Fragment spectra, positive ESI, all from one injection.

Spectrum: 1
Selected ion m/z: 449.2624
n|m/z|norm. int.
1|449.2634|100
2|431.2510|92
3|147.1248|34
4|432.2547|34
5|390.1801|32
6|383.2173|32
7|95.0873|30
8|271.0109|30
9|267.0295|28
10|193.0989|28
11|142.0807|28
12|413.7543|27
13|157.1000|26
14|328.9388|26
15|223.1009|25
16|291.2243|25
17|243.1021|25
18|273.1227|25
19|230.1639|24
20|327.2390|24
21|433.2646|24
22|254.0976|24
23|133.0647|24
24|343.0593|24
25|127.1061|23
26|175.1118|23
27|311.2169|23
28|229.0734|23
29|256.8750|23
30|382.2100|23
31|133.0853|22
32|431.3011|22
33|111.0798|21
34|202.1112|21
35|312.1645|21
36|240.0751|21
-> Mass differences fit H2O to 431.2510. Low-mass fragments fit 147.1248 C5H15N4O+. Formula: undetermined. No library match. Elutes at 5.1 min.

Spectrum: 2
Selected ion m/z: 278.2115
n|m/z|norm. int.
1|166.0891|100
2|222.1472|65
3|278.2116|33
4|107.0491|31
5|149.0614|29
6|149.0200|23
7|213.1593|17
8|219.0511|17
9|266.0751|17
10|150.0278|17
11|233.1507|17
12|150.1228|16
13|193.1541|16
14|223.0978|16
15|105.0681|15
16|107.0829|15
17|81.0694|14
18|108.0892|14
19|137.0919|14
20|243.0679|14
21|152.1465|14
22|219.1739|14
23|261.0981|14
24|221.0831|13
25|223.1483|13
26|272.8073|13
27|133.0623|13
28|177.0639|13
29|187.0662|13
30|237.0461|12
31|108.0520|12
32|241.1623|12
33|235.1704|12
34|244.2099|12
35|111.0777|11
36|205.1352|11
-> Ion formula probably C17H28NO2+. Much of the strong signal is not assigned to this ion. Elutes at 5.2 min.

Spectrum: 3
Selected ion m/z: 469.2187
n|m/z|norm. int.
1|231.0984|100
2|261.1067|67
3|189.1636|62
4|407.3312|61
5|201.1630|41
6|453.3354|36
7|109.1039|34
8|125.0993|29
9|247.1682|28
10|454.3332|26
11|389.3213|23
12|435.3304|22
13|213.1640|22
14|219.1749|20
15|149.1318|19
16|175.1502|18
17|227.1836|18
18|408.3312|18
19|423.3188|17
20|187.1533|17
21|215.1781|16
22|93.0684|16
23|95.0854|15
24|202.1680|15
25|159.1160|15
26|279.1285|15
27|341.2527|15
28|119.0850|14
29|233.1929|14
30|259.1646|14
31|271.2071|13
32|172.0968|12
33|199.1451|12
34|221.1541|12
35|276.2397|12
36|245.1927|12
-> Low-mass fragments fit 149.1318 C11H17+, 119.0850 C9H11+, 95.0854 C7H11+. Formula: undetermined. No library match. Elutes at 5.2 min.

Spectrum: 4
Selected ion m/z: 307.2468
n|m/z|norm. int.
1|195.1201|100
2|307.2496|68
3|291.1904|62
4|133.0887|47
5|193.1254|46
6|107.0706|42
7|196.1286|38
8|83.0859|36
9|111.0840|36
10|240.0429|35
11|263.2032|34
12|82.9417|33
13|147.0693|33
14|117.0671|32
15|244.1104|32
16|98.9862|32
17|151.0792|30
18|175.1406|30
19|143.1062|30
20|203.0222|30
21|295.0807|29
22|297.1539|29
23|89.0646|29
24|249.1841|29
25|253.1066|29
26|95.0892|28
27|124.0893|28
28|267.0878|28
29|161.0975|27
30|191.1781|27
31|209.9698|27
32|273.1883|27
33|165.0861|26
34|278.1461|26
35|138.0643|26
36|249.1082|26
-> Ion formula C16H35O5+; adduct and structure open. A better scan would help confirm this. Much of the strong signal is not assigned to this ion. Elutes at 5.3 min.

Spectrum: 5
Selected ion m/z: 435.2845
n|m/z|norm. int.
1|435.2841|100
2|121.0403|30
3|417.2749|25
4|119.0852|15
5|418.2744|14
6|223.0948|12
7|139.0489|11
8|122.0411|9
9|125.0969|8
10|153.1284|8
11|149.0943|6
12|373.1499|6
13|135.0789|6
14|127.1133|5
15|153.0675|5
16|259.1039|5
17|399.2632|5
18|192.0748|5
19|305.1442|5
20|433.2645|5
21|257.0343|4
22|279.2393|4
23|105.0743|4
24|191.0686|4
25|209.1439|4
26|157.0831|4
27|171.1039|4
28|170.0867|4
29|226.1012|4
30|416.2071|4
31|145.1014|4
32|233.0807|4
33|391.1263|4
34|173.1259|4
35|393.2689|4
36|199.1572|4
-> Mass differences fit H2O to 417.2749, 2 H2O to 399.2632. Low-mass fragments fit 153.1284 C10H17O+, 145.1014 C11H13+, 125.0969 C8H13O+, 119.0852 C9H11+. Formula: undetermined. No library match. Elutes at 5.4 min.

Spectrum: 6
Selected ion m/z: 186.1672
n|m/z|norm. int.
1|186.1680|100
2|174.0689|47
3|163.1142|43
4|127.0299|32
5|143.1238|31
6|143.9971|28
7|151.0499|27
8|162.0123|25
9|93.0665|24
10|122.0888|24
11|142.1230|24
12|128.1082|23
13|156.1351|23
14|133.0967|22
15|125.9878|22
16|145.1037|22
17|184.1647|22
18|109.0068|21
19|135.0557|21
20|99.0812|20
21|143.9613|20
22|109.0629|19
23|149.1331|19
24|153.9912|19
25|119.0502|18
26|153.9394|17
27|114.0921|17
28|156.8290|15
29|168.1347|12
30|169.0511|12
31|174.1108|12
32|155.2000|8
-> Formula: undetermined. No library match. Elutes at 5.4 min.

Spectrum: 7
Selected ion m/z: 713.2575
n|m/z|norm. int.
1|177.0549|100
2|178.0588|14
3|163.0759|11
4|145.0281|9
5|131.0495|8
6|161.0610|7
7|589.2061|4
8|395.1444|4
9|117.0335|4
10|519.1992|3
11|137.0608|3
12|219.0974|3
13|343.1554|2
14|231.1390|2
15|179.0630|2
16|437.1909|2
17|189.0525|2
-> [M+H]+ of C40H40O12; a weak lead is Boehmenan, COc1cc(C=CC(=O)OCCCc2cc(OC)c3c(c2)C(COC(=O)C=Cc2ccc(O)c(OC)c2)C(c2ccc(O)c(OC)c2)O3)ccc1O or something close to it. Estimated probability 0.50. Elutes at 5.5 min.
Ranked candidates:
- COc1cc(C=CC(=O)OCCCc2ccc(OC)c3c2C(COC(=O)C=Cc2ccc(O)c(OC)c2)C(c2ccc(O)c(OC)c2)O3)ccc1O as [M+H]+: 0.15
- Boehmenan, COc1cc(C=CC(=O)OCCCc2cc(OC)c3c(c2)C(COC(=O)C=Cc2ccc(O)c(OC)c2)C(c2ccc(O)c(OC)c2)O3)ccc1O as [M+H]+: 0.13
- Erythro-carolignan E, COc1cc(C=CC(=O)OCCCc2ccc(OC(COC(=O)C=Cc3ccc(O)c(OC)c3)C(O)c3ccc(O)c(OC)c3)c(OC)c2)ccc1O as [M+H-H2O]+: 0.04
- not listed: 0.68
Fragment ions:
- 589.2061: C33H33O10+
- 395.1444: C30H19O+
- 177.0549: C10H9O3+
- 163.0759: C10H11O2+
- 145.0281: C9H5O2+
- 131.0495: C9H7O+
- 117.0335: C8H5O+

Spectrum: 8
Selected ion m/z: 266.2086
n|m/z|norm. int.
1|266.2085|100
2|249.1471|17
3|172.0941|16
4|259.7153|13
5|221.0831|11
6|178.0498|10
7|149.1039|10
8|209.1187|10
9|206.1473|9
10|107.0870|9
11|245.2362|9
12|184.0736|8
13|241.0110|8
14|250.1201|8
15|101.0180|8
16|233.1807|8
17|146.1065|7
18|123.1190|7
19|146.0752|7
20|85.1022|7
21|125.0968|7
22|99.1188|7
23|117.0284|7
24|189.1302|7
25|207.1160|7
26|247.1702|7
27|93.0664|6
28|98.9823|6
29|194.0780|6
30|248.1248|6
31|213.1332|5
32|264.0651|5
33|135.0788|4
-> Low-mass fragments fit 85.1022 C6H13+. Formula: undetermined. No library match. Elutes at 5.5 min.

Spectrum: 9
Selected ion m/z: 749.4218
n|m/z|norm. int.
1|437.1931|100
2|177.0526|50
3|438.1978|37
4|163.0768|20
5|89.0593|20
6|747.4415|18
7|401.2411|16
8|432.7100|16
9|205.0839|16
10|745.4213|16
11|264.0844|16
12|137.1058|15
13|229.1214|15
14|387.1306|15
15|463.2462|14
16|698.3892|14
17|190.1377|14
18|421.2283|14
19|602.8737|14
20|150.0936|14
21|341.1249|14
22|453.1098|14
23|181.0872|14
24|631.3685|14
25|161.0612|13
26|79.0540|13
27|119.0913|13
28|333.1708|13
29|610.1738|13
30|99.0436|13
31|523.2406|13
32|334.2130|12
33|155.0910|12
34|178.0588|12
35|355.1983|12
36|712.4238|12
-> Low-mass fragments fit 89.0593 C4H9O2+, 79.0540 C6H7+. Often a marker: 89.0593 (polyethylene glycol unit); isomers are possible. Formula: undetermined. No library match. Elutes at 5.6 min.

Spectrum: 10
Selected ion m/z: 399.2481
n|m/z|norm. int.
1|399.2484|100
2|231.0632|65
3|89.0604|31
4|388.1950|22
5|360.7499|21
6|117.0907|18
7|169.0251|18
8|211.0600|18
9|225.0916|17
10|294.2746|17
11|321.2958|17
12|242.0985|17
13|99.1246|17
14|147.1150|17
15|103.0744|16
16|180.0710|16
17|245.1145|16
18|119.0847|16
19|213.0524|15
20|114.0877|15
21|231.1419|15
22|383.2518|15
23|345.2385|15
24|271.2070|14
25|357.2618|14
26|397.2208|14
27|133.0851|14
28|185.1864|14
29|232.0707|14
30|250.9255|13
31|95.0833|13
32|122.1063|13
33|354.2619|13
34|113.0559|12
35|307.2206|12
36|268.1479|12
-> Low-mass fragments fit 89.0604 C4H9O2+. Often a marker: 89.0604 (polyethylene glycol unit); isomers are possible. Formula: undetermined. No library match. Elutes at 5.6 min.

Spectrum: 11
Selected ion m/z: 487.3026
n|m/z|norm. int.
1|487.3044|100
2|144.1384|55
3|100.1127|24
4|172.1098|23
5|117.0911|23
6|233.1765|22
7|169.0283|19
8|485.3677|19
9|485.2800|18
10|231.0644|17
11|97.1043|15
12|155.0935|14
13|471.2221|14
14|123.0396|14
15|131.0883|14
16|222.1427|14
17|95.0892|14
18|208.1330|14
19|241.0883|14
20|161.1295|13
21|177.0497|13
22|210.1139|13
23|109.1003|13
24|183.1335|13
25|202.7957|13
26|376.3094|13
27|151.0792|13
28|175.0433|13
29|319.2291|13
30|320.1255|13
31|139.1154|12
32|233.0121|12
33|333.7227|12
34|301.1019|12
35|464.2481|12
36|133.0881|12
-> Low-mass fragments fit 100.1127 C6H14N+. Tentative formulas, best first: C24H43N2O8+ 0.11. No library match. Elutes at 5.8 min.

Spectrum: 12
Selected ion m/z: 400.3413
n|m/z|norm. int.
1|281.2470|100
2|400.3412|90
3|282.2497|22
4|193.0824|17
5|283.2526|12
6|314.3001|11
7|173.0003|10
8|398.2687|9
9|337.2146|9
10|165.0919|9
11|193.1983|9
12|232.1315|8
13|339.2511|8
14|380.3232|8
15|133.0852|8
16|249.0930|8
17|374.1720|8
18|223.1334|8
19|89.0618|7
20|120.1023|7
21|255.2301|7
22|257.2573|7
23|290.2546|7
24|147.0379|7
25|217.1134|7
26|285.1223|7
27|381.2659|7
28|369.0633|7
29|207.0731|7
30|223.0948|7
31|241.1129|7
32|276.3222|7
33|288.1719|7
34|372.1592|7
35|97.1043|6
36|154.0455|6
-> Ion formula probably C23H46NO4+. Estimated probability 0.81. Elutes at 5.8 min.
Fragment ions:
- 400.3412: C23H46NO4+ precursor
- 281.2470: C18H33O2+
- 165.0919: C10H13O2+
- 120.1023: C5H14NO2+

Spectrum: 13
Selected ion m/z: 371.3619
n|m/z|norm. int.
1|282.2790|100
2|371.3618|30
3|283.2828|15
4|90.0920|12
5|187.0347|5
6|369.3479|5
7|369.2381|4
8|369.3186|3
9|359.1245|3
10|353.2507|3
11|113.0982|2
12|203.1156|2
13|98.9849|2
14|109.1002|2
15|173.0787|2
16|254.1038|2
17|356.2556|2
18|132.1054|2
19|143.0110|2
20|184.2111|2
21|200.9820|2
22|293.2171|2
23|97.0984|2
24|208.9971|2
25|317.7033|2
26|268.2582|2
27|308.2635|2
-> Low-mass fragments fit 90.0920 C4H12NO+. Tentative formulas, best first: C22H47N2O2+ 0.13. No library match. Elutes at 5.8 min.

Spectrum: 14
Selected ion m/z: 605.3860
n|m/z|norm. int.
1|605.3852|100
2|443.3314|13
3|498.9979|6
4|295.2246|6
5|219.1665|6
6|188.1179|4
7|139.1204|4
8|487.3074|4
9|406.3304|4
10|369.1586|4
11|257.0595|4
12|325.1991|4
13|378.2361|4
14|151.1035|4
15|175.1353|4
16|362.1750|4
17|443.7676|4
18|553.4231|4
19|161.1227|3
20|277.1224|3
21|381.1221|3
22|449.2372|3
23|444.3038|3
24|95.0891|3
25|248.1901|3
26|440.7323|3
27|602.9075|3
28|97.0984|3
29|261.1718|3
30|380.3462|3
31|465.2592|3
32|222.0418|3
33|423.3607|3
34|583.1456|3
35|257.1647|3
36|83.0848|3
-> Mass differences fit C6H10O5 to 443.3314. Low-mass fragments fit 83.0848 C6H11+. Formula: undetermined. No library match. Elutes at 6.0 min.

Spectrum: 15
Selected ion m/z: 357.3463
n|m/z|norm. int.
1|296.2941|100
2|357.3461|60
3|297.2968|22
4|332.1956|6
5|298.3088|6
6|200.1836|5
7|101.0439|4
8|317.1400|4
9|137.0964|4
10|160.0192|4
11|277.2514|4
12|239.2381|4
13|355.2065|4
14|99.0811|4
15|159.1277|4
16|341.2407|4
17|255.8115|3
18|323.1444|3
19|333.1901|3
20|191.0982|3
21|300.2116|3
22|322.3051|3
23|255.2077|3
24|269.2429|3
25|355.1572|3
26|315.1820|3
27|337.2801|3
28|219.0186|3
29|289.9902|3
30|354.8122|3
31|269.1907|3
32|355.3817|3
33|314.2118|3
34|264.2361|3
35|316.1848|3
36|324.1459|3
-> Ion formula probably C21H45N2O2+. A better scan would help confirm this. Estimated probability 0.74. Elutes at 6.0 min.
Fragment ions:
- 357.3461: C21H45N2O2+ precursor
- 298.3088: C19H40NO+
- 296.2941: C19H38NO+
- 137.0964: C9H13O+

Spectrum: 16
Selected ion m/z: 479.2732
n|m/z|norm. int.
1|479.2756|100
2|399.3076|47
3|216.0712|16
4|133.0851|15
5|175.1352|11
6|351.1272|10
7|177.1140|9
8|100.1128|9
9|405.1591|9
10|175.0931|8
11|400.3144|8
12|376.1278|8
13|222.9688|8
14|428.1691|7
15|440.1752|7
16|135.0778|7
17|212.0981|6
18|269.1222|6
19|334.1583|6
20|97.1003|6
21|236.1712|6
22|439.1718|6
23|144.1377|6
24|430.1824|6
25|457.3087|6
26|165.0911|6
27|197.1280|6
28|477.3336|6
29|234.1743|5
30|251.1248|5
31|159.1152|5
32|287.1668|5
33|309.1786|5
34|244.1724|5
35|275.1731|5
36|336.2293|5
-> Mass differences fit HPO3 to 399.3076. Low-mass fragments fit 100.1128 C6H14N+, 97.1003 C7H13+. Formula: undetermined. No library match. Elutes at 6.0 min.

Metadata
Species: Homo sapiens
Instrument: maXis
Preparation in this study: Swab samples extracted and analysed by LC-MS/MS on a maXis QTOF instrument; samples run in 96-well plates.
Material: skin of right hand
Study: Amazon skin and environmental samples
